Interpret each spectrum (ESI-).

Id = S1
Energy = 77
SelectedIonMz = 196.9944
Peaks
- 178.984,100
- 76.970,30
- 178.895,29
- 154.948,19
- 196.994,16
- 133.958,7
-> Reads as inorganic or metal-containing ion. RT 933 s.

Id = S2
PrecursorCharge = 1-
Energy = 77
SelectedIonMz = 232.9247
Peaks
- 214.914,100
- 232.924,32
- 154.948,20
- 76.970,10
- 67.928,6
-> Reads as inorganic or metal-containing ion. RT 934 s.

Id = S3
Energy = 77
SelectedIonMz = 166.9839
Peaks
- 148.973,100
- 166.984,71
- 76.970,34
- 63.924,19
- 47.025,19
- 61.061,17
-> Reads as inorganic or metal-containing ion. RT 934 s.

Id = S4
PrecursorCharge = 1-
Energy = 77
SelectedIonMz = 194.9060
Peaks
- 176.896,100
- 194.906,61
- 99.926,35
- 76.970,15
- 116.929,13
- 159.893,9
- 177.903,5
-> Reads as inorganic or metal-containing ion. RT 935 s.

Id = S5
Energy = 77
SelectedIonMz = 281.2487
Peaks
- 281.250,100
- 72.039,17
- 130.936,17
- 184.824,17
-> The ion is C18H33O2-. RT 935 s.

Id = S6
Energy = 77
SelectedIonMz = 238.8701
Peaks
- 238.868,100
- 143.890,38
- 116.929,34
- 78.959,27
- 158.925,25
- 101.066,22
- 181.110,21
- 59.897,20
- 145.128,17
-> Reads as inorganic or metal-containing ion. The spectrum may be mixed. RT 936 s.

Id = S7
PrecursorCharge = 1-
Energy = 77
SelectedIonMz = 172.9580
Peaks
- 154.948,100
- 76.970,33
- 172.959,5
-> Best ion formula, uncertain: C2H5O5S2-. A better scan would help confirm this. RT 936 s.

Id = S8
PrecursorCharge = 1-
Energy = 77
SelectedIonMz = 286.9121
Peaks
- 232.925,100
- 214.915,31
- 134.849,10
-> Reads as inorganic or metal-containing ion. A better scan would help confirm this. RT 936 s.

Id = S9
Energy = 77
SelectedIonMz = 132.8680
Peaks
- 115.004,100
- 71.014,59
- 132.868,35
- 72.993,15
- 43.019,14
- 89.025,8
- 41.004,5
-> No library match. No formula scored well. The spectrum may be mixed. RT 936 s.

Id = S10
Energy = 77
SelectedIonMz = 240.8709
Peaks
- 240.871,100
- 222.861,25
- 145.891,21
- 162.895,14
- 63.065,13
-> Reads as inorganic or metal-containing ion. A better scan would help confirm this. RT 936 s.

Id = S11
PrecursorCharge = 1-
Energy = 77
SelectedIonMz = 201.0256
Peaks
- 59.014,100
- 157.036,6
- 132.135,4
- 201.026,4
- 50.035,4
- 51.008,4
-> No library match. Candidate ion formulas, none certain: C5H13O4S2- (score 0.13, explains 53%). RT 937 s.

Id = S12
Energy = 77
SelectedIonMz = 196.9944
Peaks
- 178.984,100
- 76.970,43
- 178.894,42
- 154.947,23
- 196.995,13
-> Reads as inorganic or metal-containing ion. RT 937 s.

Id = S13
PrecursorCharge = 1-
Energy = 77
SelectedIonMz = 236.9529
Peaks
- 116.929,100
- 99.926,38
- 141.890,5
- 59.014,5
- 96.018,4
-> Reads as inorganic or metal-containing ion. A better scan would help confirm this. RT 937 s.

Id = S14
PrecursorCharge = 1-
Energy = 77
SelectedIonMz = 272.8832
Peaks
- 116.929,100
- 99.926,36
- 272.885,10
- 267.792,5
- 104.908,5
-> Reads as inorganic or metal-containing ion. RT 938 s.

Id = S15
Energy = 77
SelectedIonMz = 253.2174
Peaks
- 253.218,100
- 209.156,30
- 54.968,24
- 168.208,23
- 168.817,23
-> Ion C16H29O2-, likely [M-H]- of C16H30O2; structure open. The spectrum may be mixed. RT 938 s.

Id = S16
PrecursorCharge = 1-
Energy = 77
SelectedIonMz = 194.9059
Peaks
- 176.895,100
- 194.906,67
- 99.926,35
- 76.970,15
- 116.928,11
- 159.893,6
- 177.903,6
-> Reads as inorganic or metal-containing ion. RT 938 s.

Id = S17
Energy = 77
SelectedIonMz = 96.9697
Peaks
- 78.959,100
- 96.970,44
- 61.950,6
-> Best ion formula, uncertain: CH2ClO3-. A better scan would help confirm this. RT 938 s.
Candidates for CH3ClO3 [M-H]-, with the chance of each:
- chloromethanetriol, OC(O)(O)Cl 0.21
- something else 0.79

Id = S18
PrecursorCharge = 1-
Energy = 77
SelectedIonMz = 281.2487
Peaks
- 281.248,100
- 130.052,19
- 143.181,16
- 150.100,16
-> The ion is C18H33O2-. RT 939 s.

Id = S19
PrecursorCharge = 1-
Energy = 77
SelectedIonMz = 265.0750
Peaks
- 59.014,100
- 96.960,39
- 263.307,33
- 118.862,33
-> Assigned ions: 96.960 HO4S-, 59.014 C2H3O2-. Best ion formula, uncertain: C10H17O6S-. RT 940 s.

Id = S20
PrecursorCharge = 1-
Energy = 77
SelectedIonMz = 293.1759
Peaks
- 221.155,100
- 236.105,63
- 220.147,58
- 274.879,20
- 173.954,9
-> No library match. Candidate ion formulas, none certain: C17H25O4- (score 0.87, explains 77%). RT 940 s.

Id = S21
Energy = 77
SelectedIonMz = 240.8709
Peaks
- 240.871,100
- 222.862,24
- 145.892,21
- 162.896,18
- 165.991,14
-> Reads as inorganic or metal-containing ion. A better scan would help confirm this. RT 940 s.

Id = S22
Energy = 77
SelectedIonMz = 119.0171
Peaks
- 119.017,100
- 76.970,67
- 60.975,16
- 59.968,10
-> Fragment formulas: 76.970 CHO2S-, 60.975 CHOS-. Best ion formula, uncertain: C4H7O2S-. Class: Sulfonyls. RT 941 s.

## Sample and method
Organism: Escherichia coli
MS platform: Thermo Orbitrap Exploris 240
Time: 2 h
Treatment: untreated growth control
Material: bacterial cell pellet
Strain: clinical isolate
Run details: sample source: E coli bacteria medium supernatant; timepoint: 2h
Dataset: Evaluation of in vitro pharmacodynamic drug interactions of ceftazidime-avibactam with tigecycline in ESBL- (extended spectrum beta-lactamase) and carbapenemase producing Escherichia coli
